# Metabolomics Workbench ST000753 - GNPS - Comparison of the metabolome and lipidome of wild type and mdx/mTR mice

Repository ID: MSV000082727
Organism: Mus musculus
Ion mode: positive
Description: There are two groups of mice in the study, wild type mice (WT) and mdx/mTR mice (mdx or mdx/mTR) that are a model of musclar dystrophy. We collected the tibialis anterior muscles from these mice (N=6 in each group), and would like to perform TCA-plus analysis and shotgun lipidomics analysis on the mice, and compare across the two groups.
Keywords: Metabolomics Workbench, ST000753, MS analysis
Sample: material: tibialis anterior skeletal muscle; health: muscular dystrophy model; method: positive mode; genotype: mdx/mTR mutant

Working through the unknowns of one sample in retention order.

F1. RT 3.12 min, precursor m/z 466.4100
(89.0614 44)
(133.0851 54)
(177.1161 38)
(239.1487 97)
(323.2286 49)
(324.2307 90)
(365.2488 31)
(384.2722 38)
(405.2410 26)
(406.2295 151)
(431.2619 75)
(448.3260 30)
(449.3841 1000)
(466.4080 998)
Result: Neutral losses: NH3 to 449.3841.

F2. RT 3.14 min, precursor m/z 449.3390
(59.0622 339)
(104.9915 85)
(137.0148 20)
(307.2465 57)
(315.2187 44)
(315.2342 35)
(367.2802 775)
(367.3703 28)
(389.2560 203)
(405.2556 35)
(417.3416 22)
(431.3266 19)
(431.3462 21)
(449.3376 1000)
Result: Ion formula probably C26H45N2O4+. This ion alone may not settle the call.

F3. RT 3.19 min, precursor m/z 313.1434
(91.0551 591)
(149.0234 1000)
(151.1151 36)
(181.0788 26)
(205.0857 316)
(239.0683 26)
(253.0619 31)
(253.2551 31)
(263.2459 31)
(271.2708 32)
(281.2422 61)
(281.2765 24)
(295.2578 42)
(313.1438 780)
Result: Likely Benzyl butyl phthalate, CCCCOC(=O)c1ccccc1C(=O)OCc1ccccc1 or a close isomer (C19H20O4, [M+H]+). This scan alone may not settle the call.
Peaks: m/z 91.0551 C7H7+; m/z 149.0234 C8H5O3+; m/z 205.0857 C12H13O3+; m/z 313.1438 C19H21O4+ (precursor)
Chance of each structure for C19H20O4 [M+H]+: 0.87 Benzyl butyl phthalate, CCCCOC(=O)c1ccccc1C(=O)OCc1ccccc1; 0.13 none of these

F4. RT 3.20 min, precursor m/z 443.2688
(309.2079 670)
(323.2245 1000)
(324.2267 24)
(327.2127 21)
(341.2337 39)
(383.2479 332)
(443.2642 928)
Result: Neutral losses: C2H4O2 to 383.2479. Formula candidates: C21H39N4O4S+ 0.16.

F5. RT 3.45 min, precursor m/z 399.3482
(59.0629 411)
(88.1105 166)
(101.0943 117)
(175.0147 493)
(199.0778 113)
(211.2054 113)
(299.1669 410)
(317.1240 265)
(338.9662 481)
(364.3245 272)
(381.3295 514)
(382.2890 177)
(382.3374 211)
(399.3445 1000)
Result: No annotation.

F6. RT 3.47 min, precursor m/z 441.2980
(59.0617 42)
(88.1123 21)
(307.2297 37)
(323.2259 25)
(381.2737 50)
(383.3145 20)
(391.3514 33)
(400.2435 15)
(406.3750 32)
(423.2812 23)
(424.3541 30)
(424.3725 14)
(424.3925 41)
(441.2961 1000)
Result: By mass alone: 88.1123 C5H14N+.

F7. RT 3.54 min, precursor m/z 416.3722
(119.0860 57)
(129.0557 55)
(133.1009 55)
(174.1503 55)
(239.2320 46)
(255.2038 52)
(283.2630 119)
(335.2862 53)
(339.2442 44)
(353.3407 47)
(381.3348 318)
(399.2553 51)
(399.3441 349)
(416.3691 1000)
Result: Neutral losses: NH3 to 399.3441, H2O + NH3 to 381.3348. Formula candidates: C24H50NO4+ 0.85. If C24H50NO4+: assigned ions: 399.3441 C24H47O4+, 381.3348 C24H45O3+, 353.3407 C23H45O2+, 283.2630 C18H35O2+, 133.1009 C10H13+, 119.0860 C9H11+.

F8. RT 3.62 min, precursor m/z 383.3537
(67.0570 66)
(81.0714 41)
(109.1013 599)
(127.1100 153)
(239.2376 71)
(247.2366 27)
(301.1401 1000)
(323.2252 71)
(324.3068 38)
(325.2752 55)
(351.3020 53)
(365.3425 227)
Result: Ion formula probably C24H47O3+.

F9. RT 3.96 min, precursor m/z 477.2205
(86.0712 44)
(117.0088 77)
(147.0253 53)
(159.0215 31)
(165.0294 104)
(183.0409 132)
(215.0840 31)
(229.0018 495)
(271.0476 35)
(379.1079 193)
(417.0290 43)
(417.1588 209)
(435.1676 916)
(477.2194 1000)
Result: Ion formula probably C22H39O7P2+.
Peaks: m/z 229.0018 C5H11O6P2+; m/z 379.1079 C15H25O7P2+ loss of C7H14; m/z 417.1588 C19H31O6P2+ loss of C3H8O; m/z 435.1676 C19H33O7P2+ loss of C3H6; m/z 477.2194 C22H39O7P2+ (precursor)

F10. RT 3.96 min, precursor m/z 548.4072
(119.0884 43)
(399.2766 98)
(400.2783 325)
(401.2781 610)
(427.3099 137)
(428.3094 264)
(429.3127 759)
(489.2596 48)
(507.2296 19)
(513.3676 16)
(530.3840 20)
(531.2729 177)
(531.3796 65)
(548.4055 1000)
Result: Ion formula probably C29H56NO8+. What was isolated is the M+2 isotope of that ion.

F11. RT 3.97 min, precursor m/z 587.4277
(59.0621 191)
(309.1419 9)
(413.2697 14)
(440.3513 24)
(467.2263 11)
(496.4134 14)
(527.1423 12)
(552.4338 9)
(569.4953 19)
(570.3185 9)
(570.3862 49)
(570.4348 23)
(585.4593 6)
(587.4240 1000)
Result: Ion formula probably C31H59N2O8+. This ion alone may not settle the call.

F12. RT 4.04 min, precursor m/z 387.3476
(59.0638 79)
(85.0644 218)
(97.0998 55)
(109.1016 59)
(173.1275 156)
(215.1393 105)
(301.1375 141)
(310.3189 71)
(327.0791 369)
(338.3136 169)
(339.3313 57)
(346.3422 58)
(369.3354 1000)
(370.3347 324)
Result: Likely formula C23H46O4 ([M+H]+, ion C23H47O4+).

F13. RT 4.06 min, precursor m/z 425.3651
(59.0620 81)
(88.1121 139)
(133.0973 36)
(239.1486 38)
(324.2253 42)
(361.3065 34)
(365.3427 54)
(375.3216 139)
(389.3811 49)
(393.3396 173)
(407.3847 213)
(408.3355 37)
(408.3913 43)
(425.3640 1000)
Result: Neutral losses: CH4O to 393.3396, C2H4O2 to 365.3427. By mass alone: 88.1121 C5H14N+.

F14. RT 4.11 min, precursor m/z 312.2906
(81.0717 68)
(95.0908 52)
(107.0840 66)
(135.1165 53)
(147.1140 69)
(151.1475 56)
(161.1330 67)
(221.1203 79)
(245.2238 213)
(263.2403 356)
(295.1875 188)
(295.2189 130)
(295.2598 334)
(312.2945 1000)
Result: By mass alone: 151.1475 C11H19+.

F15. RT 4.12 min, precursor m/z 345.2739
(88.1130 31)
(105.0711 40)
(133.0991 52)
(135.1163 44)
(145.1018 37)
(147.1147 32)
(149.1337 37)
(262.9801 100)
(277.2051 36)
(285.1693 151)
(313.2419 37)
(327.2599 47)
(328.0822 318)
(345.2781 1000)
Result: By mass alone: 145.1018 C11H13+, 135.1163 C10H15+.

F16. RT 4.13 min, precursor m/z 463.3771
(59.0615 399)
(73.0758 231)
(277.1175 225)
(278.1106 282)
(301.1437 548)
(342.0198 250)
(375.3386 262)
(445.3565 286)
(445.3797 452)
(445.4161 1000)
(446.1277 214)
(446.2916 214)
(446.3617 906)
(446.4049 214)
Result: By mass alone: 73.0758 C3H9N2+.

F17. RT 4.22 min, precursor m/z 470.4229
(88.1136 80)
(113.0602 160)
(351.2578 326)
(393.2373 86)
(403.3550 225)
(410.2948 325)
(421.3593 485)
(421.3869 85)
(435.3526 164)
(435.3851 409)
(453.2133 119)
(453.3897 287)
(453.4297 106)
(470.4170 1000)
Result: Neutral losses: H2O + NH3 to 435.3851. By mass alone: 113.0602 C6H9O2+.

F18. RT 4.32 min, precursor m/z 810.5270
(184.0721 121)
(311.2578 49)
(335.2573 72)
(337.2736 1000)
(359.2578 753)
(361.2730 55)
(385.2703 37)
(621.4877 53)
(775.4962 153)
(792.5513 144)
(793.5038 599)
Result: Ion formula probably C44H77NO10P+.
Peaks: m/z 184.0721 C5H15NO4P+; m/z 311.2578 C19H35O3+; m/z 335.2573 C21H35O3+; m/z 337.2736 C21H37O3+; m/z 359.2578 C23H35O3+; m/z 361.2730 C23H37O3+; m/z 793.5038 C44H74O10P+ loss of NH3

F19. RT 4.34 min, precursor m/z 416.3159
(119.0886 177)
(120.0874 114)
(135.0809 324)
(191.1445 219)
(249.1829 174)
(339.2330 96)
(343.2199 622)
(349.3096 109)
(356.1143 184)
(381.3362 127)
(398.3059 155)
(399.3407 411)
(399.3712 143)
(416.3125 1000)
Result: Ion formula probably C26H42NO3+.

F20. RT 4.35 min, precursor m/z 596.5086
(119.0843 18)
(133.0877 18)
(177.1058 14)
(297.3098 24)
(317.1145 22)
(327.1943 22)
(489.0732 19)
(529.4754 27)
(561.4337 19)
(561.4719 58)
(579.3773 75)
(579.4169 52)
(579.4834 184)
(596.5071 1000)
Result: Likely formula C32H66O8 ([M+NH4]+, ion C32H70NO8+).

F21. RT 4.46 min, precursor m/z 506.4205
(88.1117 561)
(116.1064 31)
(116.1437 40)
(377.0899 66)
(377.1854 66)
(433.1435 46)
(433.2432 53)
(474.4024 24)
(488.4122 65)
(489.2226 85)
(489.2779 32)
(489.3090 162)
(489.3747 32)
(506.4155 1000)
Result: Formula candidates: C31H56NO4+ 0.79. The first would be C31H55NO4 as [M+H]+. If C31H56NO4+: peaks explained: 488.4122 C31H54NO3+, 116.1437 C7H18N+, 116.1064 C6H14NO+, 88.1117 C5H14N+.

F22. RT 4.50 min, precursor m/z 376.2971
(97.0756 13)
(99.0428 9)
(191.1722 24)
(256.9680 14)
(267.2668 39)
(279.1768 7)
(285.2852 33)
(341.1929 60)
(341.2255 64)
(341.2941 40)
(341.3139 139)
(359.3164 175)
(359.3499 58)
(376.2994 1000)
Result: Ion formula C22H43KNO+; adduct and structure open. This ion alone may not settle the call.

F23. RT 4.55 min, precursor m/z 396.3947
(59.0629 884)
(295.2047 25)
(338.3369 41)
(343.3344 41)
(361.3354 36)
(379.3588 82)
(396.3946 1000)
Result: Ion formula probably C24H50N3O+. This ion alone may not settle the call.

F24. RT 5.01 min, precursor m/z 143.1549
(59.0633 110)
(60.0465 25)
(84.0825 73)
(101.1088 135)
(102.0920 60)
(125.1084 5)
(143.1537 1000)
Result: Neutral losses: C3H6 to 101.1088, C3H9N to 84.0825.

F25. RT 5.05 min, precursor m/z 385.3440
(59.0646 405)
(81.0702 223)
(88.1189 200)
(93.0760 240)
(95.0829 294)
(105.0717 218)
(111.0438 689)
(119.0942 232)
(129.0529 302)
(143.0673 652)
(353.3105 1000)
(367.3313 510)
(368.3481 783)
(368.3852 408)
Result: By mass alone: 81.0702 C6H9+.

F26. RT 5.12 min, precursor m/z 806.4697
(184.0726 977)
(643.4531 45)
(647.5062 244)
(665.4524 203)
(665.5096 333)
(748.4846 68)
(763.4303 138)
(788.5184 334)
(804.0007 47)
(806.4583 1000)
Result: Ion formula probably C45H70NNaO8P+. This ion alone may not settle the call.
Peaks: m/z 647.5062 C43H67O4+; m/z 665.4524 C43H62NaO4+; m/z 763.4303 C43H65NaO8P+ loss of C2H5N

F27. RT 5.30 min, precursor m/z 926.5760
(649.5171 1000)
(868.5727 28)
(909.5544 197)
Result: Likely the lipid PI 40:7 (C49H81O13P, [M+NH4]+).

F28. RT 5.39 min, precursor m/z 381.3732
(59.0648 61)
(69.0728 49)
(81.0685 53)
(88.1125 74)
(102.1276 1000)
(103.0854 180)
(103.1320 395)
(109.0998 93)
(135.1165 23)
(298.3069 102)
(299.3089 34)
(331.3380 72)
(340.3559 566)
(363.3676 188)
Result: By mass alone: 102.1276 C6H16N+, 88.1125 C5H14N+.

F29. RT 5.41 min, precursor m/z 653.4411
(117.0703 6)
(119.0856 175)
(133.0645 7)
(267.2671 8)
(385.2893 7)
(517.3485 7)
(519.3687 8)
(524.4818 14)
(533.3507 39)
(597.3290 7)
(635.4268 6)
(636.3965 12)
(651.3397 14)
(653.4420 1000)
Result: Ion formula probably C40H61O7+. This ion alone may not settle the call.
Peaks: m/z 119.0856 C9H11+; m/z 267.2671 C18H35O+; m/z 517.3485 C31H49O6+; m/z 519.3687 C31H51O6+; m/z 653.4420 C40H61O7+ (precursor)
